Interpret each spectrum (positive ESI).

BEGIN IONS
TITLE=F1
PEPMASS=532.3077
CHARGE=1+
89.0592 229 C4H9O2+
97.1006 156 C7H13+
117.0538 999 C5H9O3+
121.0640 308 C8H9O+
133.0850 160 C6H13O3+
139.1107 137 C9H15O+
147.0431 400 C9H7O2+
165.0899 179 C10H13O2+
183.1369 273 C11H19O2+
231.1366 303 C15H19O2+
275.1623 206 C17H23O3+
363.2146 100
497.2757 163
497.3088 318
END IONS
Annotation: Ion C26H46NO10+, likely [M+NH4]+ of C26H42O10; structure open. RT = 8.6 min

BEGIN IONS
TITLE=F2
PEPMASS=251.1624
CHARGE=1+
98.9835 709
107.0484 279 C7H7O+
107.0847 252 C8H11+
109.1005 217 C8H13+
135.0794 353 C9H11O+
149.0951 255 C10H13O+
159.1158 284 C12H15+ (C3H8O3 lost)
163.1107 228 C11H15O+ (C4H8O2 lost)
173.1313 315 C13H17+ (C2H6O3 lost)
191.1051 206 C12H15O2+ (C3H8O lost)
191.1419 662 C13H19O+ (C2H4O2 lost)
219.1365 590 C14H19O2+ (CH4O lost)
233.1521 362 C15H21O2+ (H2O lost)
251.1627 999 C15H23O3+ precursor
END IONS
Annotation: Ion C15H23O3+, likely [M+H]+ of C15H22O3; structure open. RT = 9.2 min

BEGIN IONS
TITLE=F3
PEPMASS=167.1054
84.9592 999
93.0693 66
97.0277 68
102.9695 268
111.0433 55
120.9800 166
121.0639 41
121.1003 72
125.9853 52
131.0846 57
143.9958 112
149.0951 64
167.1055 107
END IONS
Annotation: Best ion formula, uncertain: C10H15O2+. Some main peaks are unassigned, so the spectrum may be mixed. RT = 7.4 min

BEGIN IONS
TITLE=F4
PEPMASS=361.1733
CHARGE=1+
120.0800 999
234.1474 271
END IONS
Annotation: Formula candidates: C19H25N2O5+ 0.62. Top candidate: [M+H]+ of C19H24N2O5. Assuming C19H25N2O5+: fragment formulas: 234.1474 C14H20NO2+, 120.0800 C8H10N+. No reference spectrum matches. RT = 7.9 min

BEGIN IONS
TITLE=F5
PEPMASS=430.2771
83.0851 419 C6H11+
87.0435 208 C4H7O2+
89.0591 999 C4H9O2+
121.0639 508 C8H9O+
133.0639 216 C9H9O+
133.0850 430 C6H13O3+
143.1057 346 C8H15O2+
147.0794 497 C10H11O+
165.0899 290 C10H13O2+
271.1522 559 C14H23O5+
289.2142 319 C19H29O2+
297.1677 244 C16H25O5+
381.2248 312 C21H33O6+ (CH7NO lost)
395.2765 390
END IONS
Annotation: Ion C22H40NO7+, likely [M+NH4]+ of C22H36O7; structure open. RT = 8.9 min

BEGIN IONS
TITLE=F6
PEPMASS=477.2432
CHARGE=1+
95.0486 40 C6H7O+
109.1003 38 C8H13+
111.0410 131 C4H8NaO2+
127.0359 193 C4H8NaO3+
135.0795 36 C9H11O+
155.0669 73 C6H12NaO3+
156.0755 36
171.0617 158 C6H12NaO4+
186.0847 36
199.0930 255 C8H16NaO4+
215.0876 119 C8H16NaO5+
378.1985 130 C19H31NaO6+•
410.1879 93 C19H31NaO8+•
477.2439 999 C24H38NaO8+ precursor
END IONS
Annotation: Ion C24H38NaO8+, likely [M+Na]+ of C24H38O8; structure open. RT = 7.8 min

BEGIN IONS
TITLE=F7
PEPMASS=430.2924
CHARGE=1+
81.0696 180 C6H9+
89.0591 271
93.0695 181 C7H9+
95.0485 327 C6H7O+
96.0801 755 C6H10N+
109.0642 165 C7H9O+
112.0749 781 C6H10NO+
121.0642 196 C8H9O+
317.1356 307
325.1981 285
335.1473 363
350.2461 570 C24H32NO+ (C2H8O3 lost)
367.1715 247
430.2927 999 C26H40NO4+ precursor
END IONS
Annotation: Best ion formula, uncertain: C26H40NO4+. RT = 6.9 min

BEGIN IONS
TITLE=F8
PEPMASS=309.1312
181.0848 374 C10H13O3+
189.0898 353 C12H13O2+
203.1052 294 C13H15O2+
217.0845 272 C13H13O3+ (C3H8O3 lost)
217.1210 357 C14H17O2+ (C2H4O4 lost)
231.1001 420 C14H15O3+ (C2H6O3 lost)
245.1156 302 C15H17O3+ (CH2O2 + H2O lost)
245.1521 278
249.1096 291 C14H17O4+ (C2H4O2 lost)
263.1253 414 C15H19O4+ (CH2O2 lost)
273.1443 270
291.1212 528 C16H19O5+ (H2O lost)
291.1573 384
309.1298 999 C16H21O6+ precursor
END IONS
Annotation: Ion C16H21O6+, likely [M+H]+ of C16H20O6; structure open. RT = 5.6 min

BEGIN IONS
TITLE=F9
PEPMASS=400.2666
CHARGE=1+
87.0436 270 C4H7O2+
89.0592 322
121.0640 217 C8H9O+
133.0639 138 C9H9O+
133.0850 342
147.0795 259 C10H11O+
165.0900 109 C10H13O2+
227.1264 160 C12H19O4+
231.1732 130
253.1417 98 C14H21O4+
267.1208 120
275.1989 108 C18H27O2+
337.2354 230 C20H33O4+ (CH5NO2 lost)
365.2298 999 C21H33O5+ (H2O + NH3 lost)
END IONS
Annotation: Ion C21H38NO6+, likely [M+NH4]+ of C21H34O6; structure open. RT = 9.2 min

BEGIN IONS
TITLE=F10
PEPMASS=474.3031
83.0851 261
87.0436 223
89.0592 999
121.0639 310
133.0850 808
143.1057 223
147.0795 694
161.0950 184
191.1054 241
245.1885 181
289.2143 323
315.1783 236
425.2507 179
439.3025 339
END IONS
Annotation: Formula candidates: C24H44NO8+ 0.66. Top candidate: [M+NH4]+ of C24H40O8. Assuming C24H44NO8+: assigned ions: 425.2507 C23H37O7+, 315.1783 C16H27O6+, 245.1885 C17H25O+, 191.1054 C12H15O2+, 161.0950 C11H13O+, 147.0795 C10H11O+, 143.1057 C8H15O2+, 133.0850 C6H13O3+, 121.0639 C8H9O+, 89.0592 C4H9O2+, 87.0436 C4H7O2+, 83.0851 C6H11+. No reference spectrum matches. RT = 9.0 min

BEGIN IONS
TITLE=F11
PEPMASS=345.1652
95.0098 22 C3H4NaO2+
107.0849 15 C8H11+
214.1571 22
215.1609 42
224.1340 19
229.1808 30
230.1844 87
273.1443 319 C15H22NaO3+ (C3H4O2 lost)
299.1619 18
327.1570 19
345.1659 999 C18H26NaO5+ precursor
END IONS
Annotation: Best ion formula, uncertain: C18H26NaO5+. RT = 6.4 min

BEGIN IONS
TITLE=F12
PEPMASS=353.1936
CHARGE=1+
89.0592 414 C4H9O2+
105.0692 253 C8H9+
133.0851 364 C6H13O3+
135.0797 428 C9H11O+
151.0741 221 C9H11O2+
161.0950 699 C11H13O+
203.1047 220 C13H15O2+
235.1312 388 C14H19O3+
247.1322 228 C15H19O3+
267.1577 999 C15H23O4+ (C4H6O2 lost)
317.1729 230 C19H25O4+ (2 H2O lost)
335.1458 252
335.1837 300 C19H27O5+ (H2O lost)
353.1923 508 C19H29O6+ precursor
END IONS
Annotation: Ion C19H29O6+, likely [M+H]+ of C19H28O6; structure open. RT = 6.4 min

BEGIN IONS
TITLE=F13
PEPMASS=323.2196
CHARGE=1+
97.0642 27 C6H9O+
107.0847 29 C8H11+
137.0588 67 C8H9O2+
151.0745 41 C9H11O2+
235.1311 53 C14H19O3+ (C5H12O lost)
259.1325 30
264.2304 109
277.0679 34
277.1409 26
287.1620 34
305.1354 42
305.1729 52
305.2087 388 C19H29O3+ (H2O lost)
323.2193 999 C19H31O4+ precursor
END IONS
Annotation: Best ion formula, uncertain: C19H31O4+. RT = 6.2 min

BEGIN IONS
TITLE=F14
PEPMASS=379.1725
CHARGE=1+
107.0847 225 C8H11+
203.1033 169
241.1210 190 C16H17O2+
255.1361 196 C17H19O2+
269.1524 173 C18H21O2+
287.1266 194 C17H19O4+ (C3H8O3 lost)
297.1469 235 C19H21O3+ (CH6O4 lost)
315.1571 350 C19H23O4+ (CH2O2 + H2O lost)
333.1301 195
333.1617 203
343.1523 239 C20H23O5+ (2 H2O lost)
361.1246 172
361.1643 448
379.1732 999 C20H27O7+ precursor
END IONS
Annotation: Ion C20H27O7+, likely [M+H]+ of C20H26O7; structure open. RT = 5.8 min

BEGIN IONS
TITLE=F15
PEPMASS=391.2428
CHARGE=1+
149.0224 999 C8H5O3+
167.0328 91 C8H7O4+
391.2437 931 C21H36NaO5+ precursor
END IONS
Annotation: Best ion formula, uncertain: C21H36NaO5+. RT = 8.1 min

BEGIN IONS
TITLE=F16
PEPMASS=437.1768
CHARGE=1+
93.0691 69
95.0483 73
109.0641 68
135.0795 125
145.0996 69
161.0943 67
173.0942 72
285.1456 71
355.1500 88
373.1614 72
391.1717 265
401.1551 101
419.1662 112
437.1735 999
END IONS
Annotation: Mass differences fit H2O to 419.1662, 2 H2O to 401.1551, CH2O2 to 391.1717, CH2O2 + H2O to 373.1614. Fragments with one fitting formula: 135.0795 C9H11O+, 109.0641 C7H9O+, 95.0483 C6H7O+, 93.0691 C7H9+. No confident formula. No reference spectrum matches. RT = 5.7 min

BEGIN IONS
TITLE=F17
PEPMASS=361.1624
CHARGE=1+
109.0639 468 C7H9O+
131.0853 415 C10H11+
149.0956 392 C10H13O+
159.0799 383 C11H11O+
171.1156 527 C13H15+
199.1113 415 C14H15O+
253.1215 387 C17H17O2+
257.1524 379 C17H21O2+
285.1476 503 C18H21O3+ (C2H4O3 lost)
299.1634 738
317.1359 446 C18H21O5+ (C2H4O lost)
317.1735 803 C19H25O4+ (CO2 lost)
327.1577 567
345.1687 999
END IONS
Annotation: Composition C20H25O6+; not identified further. RT = 6.2 min

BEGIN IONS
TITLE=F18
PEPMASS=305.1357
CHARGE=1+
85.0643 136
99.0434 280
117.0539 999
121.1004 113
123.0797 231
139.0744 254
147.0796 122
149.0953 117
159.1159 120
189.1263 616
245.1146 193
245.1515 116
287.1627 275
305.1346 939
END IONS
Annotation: Mass differences fit C2H4O2 to 245.1146. Fragments with one fitting formula: 159.1159 C12H15+, 149.0953 C10H13O+, 139.0744 C8H11O2+, 123.0797 C8H11O+, 121.1004 C9H13+, 117.0539 C5H9O3+, 99.0434 C5H7O2+, 85.0643 C5H9O+. Formula candidates: C17H21O5+ 0.32. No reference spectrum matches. RT = 8.0 min

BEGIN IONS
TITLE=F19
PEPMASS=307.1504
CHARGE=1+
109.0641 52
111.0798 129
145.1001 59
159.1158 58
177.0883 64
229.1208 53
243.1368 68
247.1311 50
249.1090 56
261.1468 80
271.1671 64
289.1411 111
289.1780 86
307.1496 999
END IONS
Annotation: Mass differences fit H2O to 289.1411. Fragments with one fitting formula: 145.1001 C11H13+, 111.0798 C7H11O+, 109.0641 C7H9O+. No confident formula. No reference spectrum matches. RT = 6.1 min

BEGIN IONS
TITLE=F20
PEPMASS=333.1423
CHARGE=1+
145.0999 46 C11H13+
160.1111 46 C11H14N+
188.1054 67 C12H14NO+
195.0626 42
216.1007 90 C13H14NO2+
228.1004 73 C14H14NO2+
269.1523 43
273.1212 153 C15H17N2O3+ (C2H4O2 lost)
273.1481 41
277.1048 54 C15H17O5+ (C2H4N2 lost)
287.1628 55
301.1165 999 C16H17N2O4+ (CH4O lost)
315.1571 135
END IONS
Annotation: Ion C17H21N2O5+, likely [M+H]+ of C17H20N2O5; structure open. RT = 6.2 min

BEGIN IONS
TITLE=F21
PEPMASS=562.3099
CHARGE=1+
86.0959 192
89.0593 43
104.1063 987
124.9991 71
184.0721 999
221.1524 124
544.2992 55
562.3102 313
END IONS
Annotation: Formula candidates: C27H49NO9P+ 0.76; C32H45NNaO6+ 0.14. Top candidate: [M+H]+ of C27H48NO9P. Assuming C27H49NO9P+: main product ions: 544.2992 C27H47NO8P+, 221.1524 C14H21O2+, 184.0721 C5H15NO4P+, 124.9991 C2H6O4P+, 104.1063 C5H14NO+, 89.0593 C4H9O2+, 86.0959 C5H12N+. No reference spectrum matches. RT = 8.3 min

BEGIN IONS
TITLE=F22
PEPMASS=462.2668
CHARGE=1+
89.0592 706 C4H9O2+
133.0850 396 C6H13O3+
173.0949 242 C12H13O+
187.1105 693 C13H15O+
215.1054 394 C14H15O2+
233.1158 245 C14H17O3+
259.1310 226
277.1418 445
321.1674 406
347.1834 194 C20H27O5+
365.1941 201 C20H29O6+ (C2H11NO3 lost)
383.2398 197 C21H35O6+ (CH5NO3 lost)
409.2199 999 C22H33O7+ (2 H2O + NH3 lost)
427.2301 350 C22H35O8+ (H2O + NH3 lost)
END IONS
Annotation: Best ion formula, uncertain: C22H40NO9+. RT = 5.8 min

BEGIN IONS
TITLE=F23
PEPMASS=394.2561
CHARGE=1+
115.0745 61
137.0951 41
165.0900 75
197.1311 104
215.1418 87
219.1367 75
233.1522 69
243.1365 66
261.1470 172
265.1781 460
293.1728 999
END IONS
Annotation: Formula candidates: C22H36NO5+ 0.89. Assuming C22H36NO5+: main product ions: 293.1728 C17H25O4+, 265.1781 C16H25O3+, 261.1470 C16H21O3+, 233.1522 C15H21O2+, 219.1367 C14H19O2+, 215.1418 C15H19O+, 197.1311 C15H17+, 165.0900 C10H13O2+, 137.0951 C9H13O+, 115.0745 C6H11O2+. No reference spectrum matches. RT = 7.5 min

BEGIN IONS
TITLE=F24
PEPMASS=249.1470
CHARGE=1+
119.0848 238 C9H11+
139.0379 218 C7H7O3+
157.1003 240 C12H13+ (C3H8O3 lost)
161.0951 244 C11H13O+ (C4H8O2 lost)
165.0172 302
189.0898 217 C12H13O2+ (C3H8O lost)
189.1259 296 C13H17O+ (C2H4O2 lost)
193.0849 211 C11H13O3+ (C4H8 lost)
203.1052 301 C13H15O2+ (C2H6O lost)
203.1414 201 C14H19O+ (CH2O2 lost)
213.1260 208 C15H17O+ (2 H2O lost)
231.0998 260
231.1362 385 C15H19O2+ (H2O lost)
249.1466 999 C15H21O3+ precursor
END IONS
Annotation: Ion C15H21O3+, likely [M+H]+ of C15H20O3; structure open. RT = 6.6 min.
Structure candidates for C15H20O3 [M+H]+, most likely first: 16% parthenolide, C=C1C(=O)OC2C1CCC(C)=CCCC1(C)OC21; 6% Terrecyclic Acid, C=C1C(=O)CC2C3CCC(C(=O)O)C12CC3(C)C; 4% Damsin, C=C1C(=O)OC2C1CCC(C)C1CCC(=O)C12C; 4% Eupatolide, C=C1C(=O)OC2C=C(C)CCC=C(C)CC(O)C12; 70% none of these

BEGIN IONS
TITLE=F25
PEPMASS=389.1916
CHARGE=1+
83.0099 27 C2H4NaO2+
111.0409 219 C4H8NaO2+
127.0357 199 C4H8NaO3+
157.0615 206 C9H10NaO+
171.0620 37 C6H12NaO4+
173.0773 25 C6H14NaO4+
188.0644 27
232.1052 33 C12H17NaO3+•
289.1405 23
290.1469 168 C15H23NaO4+•
291.1548 22 C15H24NaO4+ (C5H6O2 lost)
322.1365 62 C15H23NaO6+•
371.1814 16 C20H28NaO5+ (H2O lost)
389.1911 999 C20H30NaO6+ precursor
END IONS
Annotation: Ion C20H30NaO6+, likely [M+Na]+ of C20H30O6; structure open. This ion alone may not settle the call. RT = 7.6 min

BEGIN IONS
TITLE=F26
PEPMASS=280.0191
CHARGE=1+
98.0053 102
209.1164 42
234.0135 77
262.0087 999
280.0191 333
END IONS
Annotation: Mass differences fit H2O to 262.0087. Formula candidates: C11H10N3O2S2+ 0.55. Top candidate: [M+H]+ of C11H9N3O2S2. Assuming C11H10N3O2S2+: main product ions: 262.0087 C11H8N3OS2+, 234.0135 C10H8N3S2+, 98.0053 C4H4NS+. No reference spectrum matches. RT = 5.6 min

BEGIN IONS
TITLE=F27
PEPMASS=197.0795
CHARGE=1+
95.0849 343 C7H11+
107.0848 320 C8H11+ (C2H2O4 lost)
109.1005 429 C8H13+ (C2O4 lost)
119.0847 317 C9H11+ (CH2O4 lost)
123.0797 311 C8H11O+ (C2H2O3 lost)
133.1003 327
135.1158 357
137.0588 577 C8H9O2+ (C2H4O2 lost)
137.0952 805
151.0744 375 C9H11O2+ (CH2O2 lost)
154.0614 277 C8H10O3+•
165.0900 803
179.1055 925
197.0795 999 C10H13O4+ precursor
END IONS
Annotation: Composition C10H13O4+; not identified further. RT = 6.7 min

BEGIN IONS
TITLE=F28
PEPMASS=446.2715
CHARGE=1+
89.0592 271 C4H9O2+
121.0640 104 C8H9O+
133.0640 81 C9H9O+
133.0850 121 C6H13O3+
141.0901 217 C8H13O2+
147.0430 45 C9H7O2+
147.0796 49 C10H11O+
149.0952 62 C10H13O+
175.1107 251 C12H15O+
219.1367 105 C14H19O2+
237.1470 72 C14H21O3+
281.1731 65 C16H25O4+
325.1990 999 C18H29O5+
411.2353 90 C22H35O7+ (H2O + NH3 lost)
END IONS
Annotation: Ion C22H40NO8+, likely [M+NH4]+ of C22H36O8; structure open. RT = 7.1 min

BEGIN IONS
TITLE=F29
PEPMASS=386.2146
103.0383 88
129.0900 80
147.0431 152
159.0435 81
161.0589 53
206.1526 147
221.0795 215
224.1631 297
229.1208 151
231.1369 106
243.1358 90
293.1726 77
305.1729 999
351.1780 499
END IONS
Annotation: Mass differences fit H2O + NH3 to 351.1780, C6H10O5 to 224.1631, C6H12O6 to 206.1526. Formula candidates: C19H32NO7+ 0.60. Top candidate: [M+NH4]+ of C19H28O7. Assuming C19H32NO7+: peaks explained: 351.1780 C19H27O6+, 305.1729 C18H25O4+, 293.1726 C17H25O4+, 243.1358 C16H19O2+, 224.1631 C13H22NO2+, 206.1526 C13H20NO+, 161.0589 C10H9O2+, 159.0435 C10H7O2+, 147.0431 C9H7O2+, 129.0900 C7H13O2+, 103.0383 C4H7O3+. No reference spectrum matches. RT = 7.5 min

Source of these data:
Source given for the study: environmental samples
MS platform: Q Exactive
Bloom: 3
Material: seawater dissolved organic matter
Extract: PPL solid-phase extraction
Setting: BEAST 2018 mesocosm experiment
Data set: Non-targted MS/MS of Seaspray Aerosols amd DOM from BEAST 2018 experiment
